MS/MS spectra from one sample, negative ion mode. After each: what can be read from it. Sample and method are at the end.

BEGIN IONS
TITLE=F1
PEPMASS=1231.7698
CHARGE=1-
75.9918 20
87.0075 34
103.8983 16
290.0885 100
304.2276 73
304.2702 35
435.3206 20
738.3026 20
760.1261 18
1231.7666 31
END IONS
Best ion formula, uncertain: C63H111N2O21-. Eluted at 4.3 min. CE 30.
Possible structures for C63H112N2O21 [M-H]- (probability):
  GM3 d20:1/20:2, CCCCCC=CCC=CCCCCCCCCCC(=O)NC(COC1OC(CO)C(OC2OC(CO)C(O)C(OC3(C(=O)O)CC(O)C(NC(C)=O)C(C(O)C(O)CO)O3)C2O)C(O)C1O)C(O)C=CCCCCCCCCCCCCCCC 39%
  not listed 61%
Peaks:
  1231.7666 = C63H111N2O21- precursor
  738.3026 = C28H52NO21-
  304.2276 = C19H30NO2-
  290.0885 = C11H16NO8-

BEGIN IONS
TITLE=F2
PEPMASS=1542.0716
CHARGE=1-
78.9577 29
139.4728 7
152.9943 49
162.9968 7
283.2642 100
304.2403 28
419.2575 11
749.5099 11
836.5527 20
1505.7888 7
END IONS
Probably PS O-36:3, C42H78NO9P, as [2M-H]-. This ion alone may not settle the call. Eluted at 4.7 min. CE 30.
Peaks:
  283.2642 = C18H35O2-

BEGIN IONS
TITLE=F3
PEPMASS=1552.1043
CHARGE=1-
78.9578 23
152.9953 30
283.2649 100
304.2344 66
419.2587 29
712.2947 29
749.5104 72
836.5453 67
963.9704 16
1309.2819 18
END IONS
Best ion formula, uncertain: C84H161O20P2-. This ion alone may not settle the call. Eluted at 4.7 min. CE 30.

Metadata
Organism or sample type: Homo sapiens
Instrument: Thermo Q Exactive HF hybrid Orbitrap
Method: reversed phase C18, negative mode
Material: iPSC-derived cardiomyocytes
Time: 12 days
Mass range: highmz
Treatment: fatty acid supplementation
Genotype: HADHA mutant
Title: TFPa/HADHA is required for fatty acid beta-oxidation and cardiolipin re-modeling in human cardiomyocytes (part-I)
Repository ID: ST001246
